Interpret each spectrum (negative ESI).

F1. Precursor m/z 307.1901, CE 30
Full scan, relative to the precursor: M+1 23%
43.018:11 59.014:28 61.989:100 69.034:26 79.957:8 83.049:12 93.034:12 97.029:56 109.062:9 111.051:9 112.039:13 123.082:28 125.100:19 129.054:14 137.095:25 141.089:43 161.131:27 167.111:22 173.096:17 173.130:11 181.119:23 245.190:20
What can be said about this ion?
Tentative composition C18H27O4-. It comes off at 1.1 min.

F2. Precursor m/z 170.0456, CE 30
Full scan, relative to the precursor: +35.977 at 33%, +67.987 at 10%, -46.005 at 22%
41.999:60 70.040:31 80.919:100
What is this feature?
Tentative composition C7H8NO4-. Some main peaks are unassigned, so the spectrum may be mixed. It comes off at 1.1 min.

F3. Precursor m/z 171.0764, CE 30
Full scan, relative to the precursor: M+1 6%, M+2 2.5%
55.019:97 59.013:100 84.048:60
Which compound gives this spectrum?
Composition C7H11N2O3-; not identified further. A better scan would help confirm this. It comes off at 1.1 min.

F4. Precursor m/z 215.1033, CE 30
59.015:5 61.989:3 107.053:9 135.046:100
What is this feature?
Tentative composition C12H16NaO2-. Another ion of the same compound would help confirm this. The spectrum may be mixed. It comes off at 1.1 min.
Assigned peaks: 135.046: C8H7O2-

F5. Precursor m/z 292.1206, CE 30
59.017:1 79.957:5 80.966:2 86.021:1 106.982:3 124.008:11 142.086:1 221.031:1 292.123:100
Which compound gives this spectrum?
Composition C12H22NO5S-; not identified further. A better scan would help confirm this. It comes off at 1.1 min.

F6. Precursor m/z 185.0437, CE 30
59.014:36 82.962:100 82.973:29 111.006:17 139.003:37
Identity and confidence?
Losses from the precursor: C2H6O to 139.003. Small ions: 59.014 C2H3O2-. The spectrum may be mixed. It comes off at 1.1 min.

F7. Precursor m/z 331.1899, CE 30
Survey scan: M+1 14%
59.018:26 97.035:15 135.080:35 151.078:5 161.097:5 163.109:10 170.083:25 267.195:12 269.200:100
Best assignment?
Tentative composition C20H27O4-. A better scan would help confirm this. Some main peaks are unassigned, so the spectrum may be mixed. It comes off at 1.1 min.

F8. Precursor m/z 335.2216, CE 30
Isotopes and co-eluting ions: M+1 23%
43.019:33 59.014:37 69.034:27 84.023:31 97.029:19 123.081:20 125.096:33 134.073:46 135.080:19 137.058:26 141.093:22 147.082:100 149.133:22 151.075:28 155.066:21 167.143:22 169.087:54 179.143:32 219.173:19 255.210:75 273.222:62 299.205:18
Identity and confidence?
C20H31O4-; most likely C20H32O4 as [M-H]-. No structure assigned. It comes off at 1.1 min.
Assigned peaks: 273.222: C19H29O-; 179.143: C12H19O-; 169.087: C9H13O3-; 167.143: C11H19O-; 151.075: C9H11O2-; 149.133: C11H17-; 147.082: C10H11O-; 134.073: C9H10O-•; 125.096: C8H13O-; 123.081: C8H11O-; 97.029: C5H5O2-; 69.034: C4H5O-; 59.014: C2H3O2-; 43.019: C2H3O-

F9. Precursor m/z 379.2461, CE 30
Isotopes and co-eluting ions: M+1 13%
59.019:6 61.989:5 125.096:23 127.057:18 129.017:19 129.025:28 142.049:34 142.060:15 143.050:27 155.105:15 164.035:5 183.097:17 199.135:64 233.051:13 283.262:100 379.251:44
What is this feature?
Tentative composition C22H35O5-. A better scan would help confirm this. It comes off at 1.1 min.

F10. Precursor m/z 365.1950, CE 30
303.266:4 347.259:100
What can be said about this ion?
Tentative composition C20H29O6-. Another ion of the same compound would help confirm this. Some main peaks are unassigned, so the spectrum may be mixed. The spectrum may be mixed. It comes off at 1.1 min.

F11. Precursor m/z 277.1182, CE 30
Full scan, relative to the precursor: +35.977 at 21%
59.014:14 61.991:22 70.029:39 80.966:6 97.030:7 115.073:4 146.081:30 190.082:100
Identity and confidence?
Small ions: 70.029 C3H4NO-, 59.014 C2H3O2-. It comes off at 1.1 min.

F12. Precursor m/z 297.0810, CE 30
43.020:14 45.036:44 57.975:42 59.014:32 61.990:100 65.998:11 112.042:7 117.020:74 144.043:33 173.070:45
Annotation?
Small ions: 117.020 C4H5O4-, 59.014 C2H3O2-, 43.020 C2H3O-. The spectrum may be mixed. It comes off at 1.1 min.

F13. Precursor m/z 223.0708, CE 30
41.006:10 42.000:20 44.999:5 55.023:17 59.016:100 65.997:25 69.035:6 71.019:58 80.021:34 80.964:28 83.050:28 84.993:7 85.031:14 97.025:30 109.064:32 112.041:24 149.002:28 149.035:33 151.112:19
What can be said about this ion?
Small ions: 112.041 C5H6NO2-, 69.035 C4H5O-. It comes off at 1.1 min.

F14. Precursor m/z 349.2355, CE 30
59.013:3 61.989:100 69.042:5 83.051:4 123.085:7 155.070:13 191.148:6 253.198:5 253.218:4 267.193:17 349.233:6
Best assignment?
Tentative composition C19H34NaO4-. Another ion of the same compound would help confirm this. Some main peaks are unassigned, so the spectrum may be mixed. The spectrum may be mixed. It comes off at 1.2 min.

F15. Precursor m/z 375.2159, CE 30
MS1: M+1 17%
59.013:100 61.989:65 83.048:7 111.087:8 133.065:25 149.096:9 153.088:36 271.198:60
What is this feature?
Tentative composition C22H31O5-. A better scan would help confirm this. Some main peaks are unassigned, so the spectrum may be mixed. It comes off at 1.2 min.

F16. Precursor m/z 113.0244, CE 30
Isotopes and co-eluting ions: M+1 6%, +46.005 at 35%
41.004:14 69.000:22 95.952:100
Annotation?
Composition C5H5O3-; not identified further. A better scan would help confirm this. Some main peaks are unassigned, so the spectrum may be mixed. It comes off at 1.2 min.

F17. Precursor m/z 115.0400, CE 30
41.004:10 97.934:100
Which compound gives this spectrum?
Tentative composition C5H7O3-. Some main peaks are unassigned, so the spectrum may be mixed. The spectrum may be mixed. It comes off at 1.2 min.

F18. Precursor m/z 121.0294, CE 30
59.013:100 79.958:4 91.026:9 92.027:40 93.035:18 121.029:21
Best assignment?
Composition C7H5O2-; not identified further. It comes off at 1.2 min.

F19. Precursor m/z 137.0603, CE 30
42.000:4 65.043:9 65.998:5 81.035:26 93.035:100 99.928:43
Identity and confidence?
Tentative composition C8H9O2-. A better scan would help confirm this. It comes off at 1.2 min.

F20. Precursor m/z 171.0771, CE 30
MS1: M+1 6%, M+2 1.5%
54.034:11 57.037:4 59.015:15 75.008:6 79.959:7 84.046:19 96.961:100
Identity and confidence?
Composition C7H11N2O3-; not identified further. A better scan would help confirm this. Some main peaks are unassigned, so the spectrum may be mixed. It comes off at 1.2 min.

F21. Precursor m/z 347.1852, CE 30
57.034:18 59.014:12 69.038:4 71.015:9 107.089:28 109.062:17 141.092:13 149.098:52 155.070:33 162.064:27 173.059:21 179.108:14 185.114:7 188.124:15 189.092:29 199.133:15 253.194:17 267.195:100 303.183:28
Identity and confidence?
Composition C20H27O5-; not identified further. A better scan would help confirm this. The spectrum may be mixed. It comes off at 1.2 min.

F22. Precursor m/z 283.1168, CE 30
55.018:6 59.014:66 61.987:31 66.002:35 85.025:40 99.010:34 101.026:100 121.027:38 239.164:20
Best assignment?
Tentative composition C14H19O6-. A better scan would help confirm this. The spectrum may be mixed. It comes off at 1.2 min.

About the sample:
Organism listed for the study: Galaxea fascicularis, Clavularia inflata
Acquired on: ABI Sciex 6600 TripleTOF
Preparation in this study: Frozen holobiont ground, extracted with methanol/acetonitrile/water (2:2:1), dried, reconstituted in acetonitrile/water; HILIC (BEH Amide) LC-MS/MS on TripleTOF 6600, IDA, positive and negative modes.
Method: HILIC, negative mode
Material: whole coral holobiont
Treatment: heat stress (33 °C)
Time: 72 h
Sample: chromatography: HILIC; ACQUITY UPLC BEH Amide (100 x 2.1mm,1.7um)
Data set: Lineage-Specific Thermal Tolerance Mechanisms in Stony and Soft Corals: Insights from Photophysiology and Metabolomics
